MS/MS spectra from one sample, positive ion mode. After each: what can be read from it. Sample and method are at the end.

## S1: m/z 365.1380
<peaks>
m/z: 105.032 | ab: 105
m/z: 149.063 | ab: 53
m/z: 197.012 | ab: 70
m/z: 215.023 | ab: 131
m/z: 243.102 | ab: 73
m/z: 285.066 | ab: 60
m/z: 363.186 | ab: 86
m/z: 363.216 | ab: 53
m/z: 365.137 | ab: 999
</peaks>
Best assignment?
Best ion formula, uncertain: C20H22NaO5+. This scan alone may not settle the call. tR 4.1 min.

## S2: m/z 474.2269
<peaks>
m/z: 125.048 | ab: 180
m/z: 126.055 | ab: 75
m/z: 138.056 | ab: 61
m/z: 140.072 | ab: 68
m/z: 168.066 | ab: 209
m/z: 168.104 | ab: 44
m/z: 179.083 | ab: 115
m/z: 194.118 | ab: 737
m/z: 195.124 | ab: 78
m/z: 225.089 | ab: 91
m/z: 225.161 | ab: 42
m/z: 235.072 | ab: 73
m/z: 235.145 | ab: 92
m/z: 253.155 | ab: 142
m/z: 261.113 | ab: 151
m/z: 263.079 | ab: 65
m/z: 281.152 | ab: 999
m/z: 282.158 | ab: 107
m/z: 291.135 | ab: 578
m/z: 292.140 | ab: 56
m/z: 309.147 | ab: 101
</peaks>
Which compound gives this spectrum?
Tentative formulas, best first: C22H37NO8P+ (100% of fragment height). tR 4.8 min.

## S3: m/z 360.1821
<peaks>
m/z: 105.034 | ab: 888 | ion: C7H5O+
m/z: 106.037 | ab: 52
m/z: 163.076 | ab: 999 | ion: C10H11O2+
m/z: 164.080 | ab: 109
m/z: 197.012 | ab: 43
m/z: 215.025 | ab: 42
</peaks>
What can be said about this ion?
[M+NH4]+ of C20H22O5; best candidate, uncertain: Di(propylene glycol) dibenzoate, CC(COCC(C)OC(=O)c1ccccc1)OC(=O)c1ccccc1. Class: Benzene and substituted derivatives. tR 4.3 min.
Structure candidates for C20H22O5 [M+NH4]+, most likely first: Di(propylene glycol) dibenzoate, CC(COCC(C)OC(=O)c1ccccc1)OC(=O)c1ccccc1 0.63; 2-(2-benzoyloxypropoxy)propyl benzoate, CC(COC(=O)c1ccccc1)OCC(C)OC(=O)c1ccccc1 0.14; 2-(1-benzoyloxypropan-2-yloxy)propyl benzoate, CC(COC(=O)c1ccccc1)OC(C)COC(=O)c1ccccc1 0.06; 3-(3-benzoyloxypropoxy)propyl benzoate, O=C(OCCCOCCCOC(=O)c1ccccc1)c1ccccc1 0.04; something else 0.13

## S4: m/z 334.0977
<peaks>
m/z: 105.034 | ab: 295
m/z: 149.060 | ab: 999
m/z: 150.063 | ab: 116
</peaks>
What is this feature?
Unassigned. tR 4.2 min.

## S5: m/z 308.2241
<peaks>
m/z: 105.033 | ab: 46 | ion: C7H5O+
m/z: 122.062 | ab: 28 | ion: C7H8NO+
m/z: 136.077 | ab: 48 | ion: C8H10NO+
m/z: 137.083 | ab: 26
m/z: 179.133 | ab: 128
m/z: 215.024 | ab: 28
m/z: 262.219 | ab: 98 | ion: C17H28NO+ (CH2O2 lost)
m/z: 290.213 | ab: 570 | ion: C18H28NO2+ (H2O lost)
m/z: 291.215 | ab: 95
m/z: 308.225 | ab: 999 | ion: C18H30NO3+ (precursor)
</peaks>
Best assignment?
Ion C18H30NO3+, likely [M+H]+ of C18H29NO3; structure open. This scan alone may not settle the call. tR 4.3 min.

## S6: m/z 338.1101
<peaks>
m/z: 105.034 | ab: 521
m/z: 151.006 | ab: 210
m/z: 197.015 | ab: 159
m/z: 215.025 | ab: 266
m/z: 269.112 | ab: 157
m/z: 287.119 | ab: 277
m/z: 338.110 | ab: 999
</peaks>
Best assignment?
Best ion formula, uncertain: C18H18NaO5+. The selected precursor is its M+1 isotope peak. tR 4.7 min.

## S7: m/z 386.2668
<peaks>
m/z: 86.097 | ab: 120 | ion: C5H12N+
m/z: 105.034 | ab: 41 | ion: C7H5O+
m/z: 128.108 | ab: 999 | ion: C7H14NO+
m/z: 129.111 | ab: 82
m/z: 195.116 | ab: 42
m/z: 241.192 | ab: 153 | ion: C13H25N2O2+
</peaks>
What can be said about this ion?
Ion C19H36N3O5+, likely [M+H]+ of C19H35N3O5; structure open. tR 4.4 min.

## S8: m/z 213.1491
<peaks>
m/z: 77.040 | ab: 49 | ion: C6H5+
m/z: 79.055 | ab: 83 | ion: C6H7+
m/z: 81.072 | ab: 58 | ion: C6H9+
m/z: 91.054 | ab: 52 | ion: C7H7+
m/z: 93.070 | ab: 48 | ion: C7H9+
m/z: 95.051 | ab: 102 | ion: C6H7O+
m/z: 105.034 | ab: 999 | ion: C7H5O+
m/z: 106.038 | ab: 113
m/z: 149.060 | ab: 503
m/z: 197.016 | ab: 60
</peaks>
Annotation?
The ion is C12H21O3+. This scan alone may not settle the call. tR 4.7 min.

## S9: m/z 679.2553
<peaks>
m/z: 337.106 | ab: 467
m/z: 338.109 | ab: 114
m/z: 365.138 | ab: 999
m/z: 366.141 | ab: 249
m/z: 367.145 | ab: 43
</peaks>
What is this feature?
Tentative formulas, best first: C31H44NaO15+ (100% of fragment height). tR 4.0 min.

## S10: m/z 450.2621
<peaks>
m/z: 105.034 | ab: 92 | ion: C7H5O+
m/z: 121.064 | ab: 98
m/z: 128.108 | ab: 187 | ion: C7H14NO+
m/z: 136.076 | ab: 396 | ion: C8H10NO+
m/z: 149.059 | ab: 164
m/z: 150.089 | ab: 62 | ion: C4H12N3O3+
m/z: 160.078 | ab: 107 | ion: C10H10NO+
m/z: 178.087 | ab: 999 | ion: C10H12NO2+
m/z: 179.090 | ab: 223
m/z: 197.014 | ab: 56
m/z: 215.026 | ab: 56
m/z: 245.168 | ab: 69 | ion: C15H21N2O+
m/z: 267.057 | ab: 42
m/z: 291.171 | ab: 219 | ion: C16H23N2O3+
m/z: 292.177 | ab: 52
m/z: 409.060 | ab: 44
</peaks>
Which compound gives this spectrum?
Ion C23H36N3O6+, likely [M+H]+ of C23H35N3O6; structure open. tR 4.1 min.

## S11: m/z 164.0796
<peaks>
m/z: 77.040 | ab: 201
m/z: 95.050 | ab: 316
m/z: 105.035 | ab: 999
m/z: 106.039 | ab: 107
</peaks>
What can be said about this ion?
Best ion formula, uncertain: C10H11O2+. The selected precursor is its M+1 isotope peak. tR 4.5 min.

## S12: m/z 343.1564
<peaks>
m/z: 105.034 | ab: 999 | ion: C7H5O+
m/z: 106.038 | ab: 63
m/z: 163.076 | ab: 825 | ion: C10H11O2+
m/z: 164.080 | ab: 101
m/z: 215.026 | ab: 49
</peaks>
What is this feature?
[M+H]+ of C20H22O5; best candidate, uncertain: Di(propylene glycol) dibenzoate, CC(COCC(C)OC(=O)c1ccccc1)OC(=O)c1ccccc1. Class: Benzene and substituted derivatives. tR 4.6 min.
Structure candidates for C20H22O5 [M+H]+, most likely first: Di(propylene glycol) dibenzoate, CC(COCC(C)OC(=O)c1ccccc1)OC(=O)c1ccccc1 0.60; 2-(2-benzoyloxypropoxy)propyl benzoate, CC(COC(=O)c1ccccc1)OCC(C)OC(=O)c1ccccc1 0.11; 3-(3-benzoyloxypropoxy)propyl benzoate, O=C(OCCCOCCCOC(=O)c1ccccc1)c1ccccc1 0.10; 2-(1-benzoyloxypropan-2-yloxy)propyl benzoate, CC(COC(=O)c1ccccc1)OC(C)COC(=O)c1ccccc1 0.09; something else 0.10

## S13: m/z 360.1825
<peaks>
m/z: 81.070 | ab: 63 | ion: C6H9+
m/z: 95.087 | ab: 151 | ion: C7H11+
m/z: 105.034 | ab: 911 | ion: C7H5O+
m/z: 106.037 | ab: 83
m/z: 137.133 | ab: 128 | ion: C10H17+
m/z: 155.144 | ab: 77 | ion: C10H19O+
m/z: 163.077 | ab: 999 | ion: C10H11O2+
m/z: 164.079 | ab: 77
m/z: 215.024 | ab: 44
m/z: 358.262 | ab: 72
</peaks>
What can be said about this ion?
[M+NH4]+ of C20H22O5; best candidate, uncertain: Di(propylene glycol) dibenzoate, CC(COCC(C)OC(=O)c1ccccc1)OC(=O)c1ccccc1. Class: Benzene and substituted derivatives. tR 4.7 min.
Structure candidates for C20H22O5 [M+NH4]+, most likely first: Di(propylene glycol) dibenzoate, CC(COCC(C)OC(=O)c1ccccc1)OC(=O)c1ccccc1 0.61; 2-(2-benzoyloxypropoxy)propyl benzoate, CC(COC(=O)c1ccccc1)OCC(C)OC(=O)c1ccccc1 0.14; 2-(1-benzoyloxypropan-2-yloxy)propyl benzoate, CC(COC(=O)c1ccccc1)OC(C)COC(=O)c1ccccc1 0.06; 3-(3-benzoyloxypropoxy)propyl benzoate, O=C(OCCCOCCCOC(=O)c1ccccc1)c1ccccc1 0.04; something else 0.15

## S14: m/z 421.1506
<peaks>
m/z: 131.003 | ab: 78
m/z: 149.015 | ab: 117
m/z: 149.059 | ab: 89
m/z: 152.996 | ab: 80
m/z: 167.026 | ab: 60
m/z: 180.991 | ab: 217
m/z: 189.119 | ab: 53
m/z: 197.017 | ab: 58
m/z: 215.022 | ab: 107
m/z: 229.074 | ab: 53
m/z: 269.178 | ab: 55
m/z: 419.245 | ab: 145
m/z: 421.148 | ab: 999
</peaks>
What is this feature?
Best ion formula, uncertain: C19H26NaO9+. This scan alone may not settle the call. tR 4.5 min.

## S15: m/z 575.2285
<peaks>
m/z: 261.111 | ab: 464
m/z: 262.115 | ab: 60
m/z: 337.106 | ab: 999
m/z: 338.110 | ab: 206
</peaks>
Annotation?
Best ion formula, uncertain: C31H36NaO9+. tR 4.6 min.

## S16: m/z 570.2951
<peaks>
m/z: 154.934 | ab: 40
m/z: 156.082 | ab: 999 | ion: C11H10N+
m/z: 157.084 | ab: 143
m/z: 183.092 | ab: 126 | ion: C12H11N2+
m/z: 190.955 | ab: 45
m/z: 239.116 | ab: 78
m/z: 261.109 | ab: 115 | ion: C10H17N2O6+
m/z: 337.106 | ab: 176
m/z: 342.183 | ab: 143
m/z: 365.138 | ab: 197
m/z: 384.192 | ab: 481
m/z: 385.190 | ab: 120 | ion: C20H25N4O4+
m/z: 389.200 | ab: 65
m/z: 469.156 | ab: 144
m/z: 487.171 | ab: 186
m/z: 488.174 | ab: 58
m/z: 570.295 | ab: 97 | ion: C29H40N5O7+ (precursor)
</peaks>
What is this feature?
Best ion formula, uncertain: C29H40N5O7+. Class: Carboxylic acids and derivatives. tR 4.1 min.

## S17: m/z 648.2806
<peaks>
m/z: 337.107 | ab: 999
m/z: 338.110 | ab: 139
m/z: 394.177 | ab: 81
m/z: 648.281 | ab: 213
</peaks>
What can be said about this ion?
Tentative formulas, best first: C36H42NO10+ (97% of fragment height). tR 4.2 min.

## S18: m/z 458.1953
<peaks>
m/z: 149.059 | ab: 73 | ion: C9H9O2+
m/z: 227.081 | ab: 90 | ion: C13H11N2O2+
m/z: 237.067 | ab: 77 | ion: C14H9N2O2+
m/z: 247.083 | ab: 56 | ion: C10H15O7+
m/z: 251.082 | ab: 56 | ion: C15H11N2O2+
m/z: 255.078 | ab: 182 | ion: C14H11N2O3+
m/z: 263.085 | ab: 73
m/z: 265.064 | ab: 71
m/z: 269.109 | ab: 61
m/z: 281.093 | ab: 172 | ion: C16H13N2O3+
m/z: 287.115 | ab: 95 | ion: C13H19O7+
m/z: 291.077 | ab: 318
m/z: 292.081 | ab: 109
m/z: 299.105 | ab: 296
m/z: 309.090 | ab: 999
m/z: 310.092 | ab: 305
m/z: 327.100 | ab: 300
m/z: 328.103 | ab: 74
m/z: 351.185 | ab: 150
m/z: 368.164 | ab: 73 | ion: C20H22N3O4+ (C3H6O3 lost)
m/z: 369.199 | ab: 218
m/z: 387.206 | ab: 442
m/z: 392.162 | ab: 59 | ion: C22H22N3O4+ (CH6O3 lost)
m/z: 394.175 | ab: 92
m/z: 412.187 | ab: 70 | ion: C22H26N3O5+ (CH2O2 lost)
m/z: 440.186 | ab: 248 | ion: C23H26N3O6+ (H2O lost)
m/z: 441.194 | ab: 102
m/z: 458.190 | ab: 132 | ion: C23H28N3O7+ (precursor)
</peaks>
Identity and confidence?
Ion C23H28N3O7+, likely [M+H]+ of C23H27N3O7; structure open. tR 4.7 min.

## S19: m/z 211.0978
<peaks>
m/z: 77.041 | ab: 87
m/z: 95.049 | ab: 113 | ion: C6H7O+
m/z: 105.035 | ab: 999 | ion: C7H5O+ benzoyl
m/z: 149.061 | ab: 549 | ion: C9H9O2+ (piece *CCOC(=O)c1ccccc1)
m/z: 150.066 | ab: 61
</peaks>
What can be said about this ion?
Likely 2-(2-Hydroxyethoxy)ethyl benzoate, O=C(OCCOCCO)c1ccccc1 (C11H14O4, [M+H]+). Class: Benzene and substituted derivatives. tR 4.4 min.
Structure candidates for C11H14O4 [M+H]+, most likely first: 2-(2-Hydroxyethoxy)ethyl benzoate, O=C(OCCOCCO)c1ccccc1 0.75; something else 0.25

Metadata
Organism: Homo sapiens
Acquired on: maXis
Preparation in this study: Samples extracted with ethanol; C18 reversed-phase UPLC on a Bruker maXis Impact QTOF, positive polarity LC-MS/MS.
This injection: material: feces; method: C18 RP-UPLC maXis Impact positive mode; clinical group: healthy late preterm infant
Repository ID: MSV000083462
